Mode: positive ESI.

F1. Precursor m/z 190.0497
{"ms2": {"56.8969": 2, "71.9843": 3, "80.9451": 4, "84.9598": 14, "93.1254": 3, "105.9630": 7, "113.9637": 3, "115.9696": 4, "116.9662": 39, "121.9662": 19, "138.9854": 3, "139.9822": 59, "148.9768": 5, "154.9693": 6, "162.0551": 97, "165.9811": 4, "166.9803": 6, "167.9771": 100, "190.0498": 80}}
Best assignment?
Composition C10H8NO3+; not identified further. Much of the strong signal is not assigned to this ion. RT 1.3 min.

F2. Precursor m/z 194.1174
{"ms2": {"58.0655": [19, "C3H8N+"], "107.0490": [2, "C7H7O+ (loss of C4H9NO)"], "135.0440": [56, "C8H7O2+ (loss of C3H9N)"], "136.0478": 3, "141.9703": 2, "142.9782": 2, "170.9728": 3, "194.1175": [100, "C11H16NO2+ precursor"]}}
Annotation?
Tentatively (4-carboxyphenyl)methyl-trimethylazanium, C[N+](C)(C)Cc1ccc(C(=O)O)cc1 (C11H16NO2, [M]+). Confidence 0.57. RT 1.3 min.
Possible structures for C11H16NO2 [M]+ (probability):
  (4-carboxyphenyl)methyl-trimethylazanium, C[N+](C)(C)Cc1ccc(C(=O)O)cc1, p=57%
  (3-carboxyphenyl)methyl-trimethylazanium, C[N+](C)(C)Cc1cccc(C(=O)O)c1, p=6%
  something else, p=37%

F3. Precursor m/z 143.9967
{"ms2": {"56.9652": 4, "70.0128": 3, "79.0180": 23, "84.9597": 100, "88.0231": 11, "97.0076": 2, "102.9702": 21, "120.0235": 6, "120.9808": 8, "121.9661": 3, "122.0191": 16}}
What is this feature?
Reads as inorganic or metal-containing ion. This scan alone may not settle the call. Confidence 0.78. RT 1.3 min.

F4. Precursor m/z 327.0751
{"ms2": {"134.0476": [19, "C7H6N2O+•"], "149.0704": [11, "C8H9N2O+"], "247.1187": [100, "C12H15N4O2+ (loss of SO3)"], "248.1218": 6}}
Identity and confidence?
Ion formula probably C12H15N4O5S+. Confidence 0.68. RT 1.4 min.

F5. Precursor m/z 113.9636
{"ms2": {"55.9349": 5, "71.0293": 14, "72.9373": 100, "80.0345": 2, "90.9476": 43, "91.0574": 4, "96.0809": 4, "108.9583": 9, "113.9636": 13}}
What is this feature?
Likely iron adduct ion: FeC2H4NO+. Confidence 0.97. RT 1.4 min.

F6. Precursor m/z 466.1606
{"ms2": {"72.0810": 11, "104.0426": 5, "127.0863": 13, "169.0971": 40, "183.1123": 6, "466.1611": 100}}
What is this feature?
Fragments with one fitting formula: 169.0971 C8H13N2O2+, 127.0863 C6H11N2O+, 72.0810 C4H10N+. RT 1.4 min.

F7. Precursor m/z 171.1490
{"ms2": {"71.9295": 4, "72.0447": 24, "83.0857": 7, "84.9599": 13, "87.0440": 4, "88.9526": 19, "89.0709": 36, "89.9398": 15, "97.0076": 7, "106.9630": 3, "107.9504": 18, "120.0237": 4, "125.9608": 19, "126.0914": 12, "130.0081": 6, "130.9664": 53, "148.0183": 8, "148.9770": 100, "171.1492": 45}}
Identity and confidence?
Ion formula probably C9H19N2O+. Much of the strong signal is not assigned to this ion. RT 1.4 min.

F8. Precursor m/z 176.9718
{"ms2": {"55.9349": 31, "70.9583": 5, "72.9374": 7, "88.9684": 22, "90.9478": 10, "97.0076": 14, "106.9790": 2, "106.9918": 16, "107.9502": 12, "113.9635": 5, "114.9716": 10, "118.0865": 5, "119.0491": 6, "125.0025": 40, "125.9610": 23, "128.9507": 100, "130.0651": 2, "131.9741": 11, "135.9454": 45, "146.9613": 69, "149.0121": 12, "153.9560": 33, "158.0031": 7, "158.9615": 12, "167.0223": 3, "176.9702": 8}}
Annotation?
Reads as inorganic or metal-containing ion. Confidence 0.80. RT 1.4 min.

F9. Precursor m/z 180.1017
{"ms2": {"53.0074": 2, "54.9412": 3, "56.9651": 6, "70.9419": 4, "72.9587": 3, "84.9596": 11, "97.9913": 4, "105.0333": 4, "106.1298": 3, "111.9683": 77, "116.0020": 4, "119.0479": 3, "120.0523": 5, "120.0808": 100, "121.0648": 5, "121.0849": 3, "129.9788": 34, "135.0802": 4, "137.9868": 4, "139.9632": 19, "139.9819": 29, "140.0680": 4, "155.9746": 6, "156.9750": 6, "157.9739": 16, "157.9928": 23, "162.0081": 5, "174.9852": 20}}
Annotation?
Likely Methyl l-phenylalaninate, COC(=O)C(N)Cc1ccccc1 (C10H13NO2, [M+H]+). Much of the strong signal is not assigned to this ion. RT 1.4 min.

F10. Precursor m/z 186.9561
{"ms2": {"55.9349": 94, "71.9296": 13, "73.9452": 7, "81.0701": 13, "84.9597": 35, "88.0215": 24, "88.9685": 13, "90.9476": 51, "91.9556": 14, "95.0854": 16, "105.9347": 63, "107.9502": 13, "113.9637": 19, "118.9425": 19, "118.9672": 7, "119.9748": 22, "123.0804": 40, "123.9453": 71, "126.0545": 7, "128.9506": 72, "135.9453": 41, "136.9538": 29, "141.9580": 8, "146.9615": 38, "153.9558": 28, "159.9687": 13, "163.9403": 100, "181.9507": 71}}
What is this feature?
Reads as inorganic or metal-containing ion. Confidence 0.80. RT 1.4 min.

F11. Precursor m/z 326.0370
{"ms2": {"134.0477": [8, "C7H6N2O+•"], "149.0710": [4, "C8H9N2O+"], "232.0287": [15, "C9H6N5OS+ (loss of C2H6O2S)"], "233.0366": [52, "C9H7N5OS+•"], "234.0438": [8, "C9H8N5OS+ (loss of C2H4O2S)"], "246.0440": [16, "C10H8N5OS+ (loss of CH4O2S)"], "247.1186": 31, "247.1432": 2, "260.0234": [20, "C10H6N5O2S+ (loss of CH6OS)"], "261.0309": [43, "C10H7N5O2S+•"], "262.0364": 4, "264.0005": [3, "C9H6N5OS2+ (loss of C2H6O2)"], "265.0089": 4, "279.0237": [9, "C10H9N5OS2+•"], "279.9948": [11, "C9H6N5O2S2+ (loss of C2H6O)"], "280.0307": 6, "295.0189": [12, "C10H9N5O2S2+•"], "308.0261": [68, "C11H10N5O2S2+ (loss of H2O)"], "309.0294": 4, "326.0371": [100, "C11H12N5O3S2+ precursor"]}}
What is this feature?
Likely Urothion, CSc1c(C(O)CO)sc2nc3nc(N)[nH]c(=O)c3nc12 (C11H11N5O3S2, [M+H]+). This scan alone may not settle the call. Confidence 0.71. RT 1.4 min.
Possible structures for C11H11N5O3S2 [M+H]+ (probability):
  Urothion, CSc1c(C(O)CO)sc2nc3nc(N)[nH]c(=O)c3nc12, p=71%
  something else, p=29%

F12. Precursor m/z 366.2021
{"ms2": {"72.0811": [34, "C4H10N+"], "86.0966": [14, "C5H12N+"], "90.9765": 12, "99.1251": 3, "120.0807": [100, "C8H10N+"], "136.0757": [23, "C8H10NO+"], "219.1499": [42, "C13H19N2O+"], "247.0992": 3, "247.1451": [6, "C14H19N2O2+"], "249.1236": [7, "C13H17N2O3+"], "249.1594": [7, "C14H21N2O2+"]}}
Which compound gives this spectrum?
Ion C18H28N3O5+, likely [M+H]+ of C18H27N3O5; structure open. Confidence 0.99. RT 1.5 min.
Possible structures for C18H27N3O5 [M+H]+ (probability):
  Val-Phe-Thr, CC(C)C(N)C(=O)NC(Cc1ccccc1)C(=O)NC(C(=O)O)C(C)O, p=30%
  Phe-Val-Thr, CC(C)C(NC(=O)C(N)Cc1ccccc1)C(=O)NC(C(=O)O)C(C)O, p=3%
  something else, p=67%

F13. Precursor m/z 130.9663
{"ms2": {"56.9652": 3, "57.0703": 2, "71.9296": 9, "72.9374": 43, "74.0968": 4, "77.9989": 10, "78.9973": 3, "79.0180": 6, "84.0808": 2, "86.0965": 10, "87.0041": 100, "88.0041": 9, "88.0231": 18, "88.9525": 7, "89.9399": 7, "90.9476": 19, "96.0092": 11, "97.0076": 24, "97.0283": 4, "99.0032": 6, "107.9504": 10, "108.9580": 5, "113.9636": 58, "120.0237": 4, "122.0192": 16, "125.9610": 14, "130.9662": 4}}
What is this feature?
Likely iron adduct ion: FeC2H5NO2+. Confidence 0.97. RT 1.5 min.

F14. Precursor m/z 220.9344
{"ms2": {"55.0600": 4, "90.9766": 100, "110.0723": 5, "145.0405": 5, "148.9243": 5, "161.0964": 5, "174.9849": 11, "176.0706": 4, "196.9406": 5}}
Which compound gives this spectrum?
Reads as inorganic or metal-containing ion. This scan alone may not settle the call. Confidence 0.78. RT 1.5 min.

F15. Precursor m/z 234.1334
{"ms2": {"57.0704": 3, "72.0447": [6, "C3H6NO+"], "85.0649": [6, "C5H9O+"], "86.0964": 3, "87.0443": 3, "88.0393": [8, "C3H6NO2+"], "90.0549": 3, "103.0753": 4, "104.0705": [100, "C4H10NO2+"], "105.0741": 3, "116.0343": 4, "124.0756": [6, "C7H10NO+"], "130.0496": [6, "C5H8NO3+"], "142.0863": 3, "173.1290": 3, "174.1120": 3, "184.0969": [6, "C9H14NO3+ (loss of CH6O2)"], "198.1129": [6, "C10H16NO3+ (loss of 2 H2O)"], "202.1076": [9, "C9H16NO4+ (loss of CH4O)"], "210.9501": 5, "216.1233": [11, "C10H18NO4+ (loss of H2O)"], "234.1335": [13, "C10H20NO5+ precursor"]}}
Annotation?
Tentatively Methyl pantothenate, COC(=O)CCNC(=O)C(O)C(C)(C)CO (C10H19NO5, [M+H]+). Class: Carboxylic acids and derivatives. Confidence 0.64. RT 1.5 min.
Possible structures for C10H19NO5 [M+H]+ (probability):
  Methyl pantothenate, COC(=O)CCNC(=O)C(O)C(C)(C)CO, p=64%
  something else, p=36%

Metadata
Organism: Mus musculus
Mass spectrometer: Q Exactive
Study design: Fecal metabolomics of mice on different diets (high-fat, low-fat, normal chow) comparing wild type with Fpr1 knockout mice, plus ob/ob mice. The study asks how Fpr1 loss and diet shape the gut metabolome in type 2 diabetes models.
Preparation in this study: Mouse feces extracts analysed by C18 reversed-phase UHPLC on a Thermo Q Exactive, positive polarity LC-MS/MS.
Sample: material: feces; medium: high-fat diet
Project: SEED - Fpr1
Tags: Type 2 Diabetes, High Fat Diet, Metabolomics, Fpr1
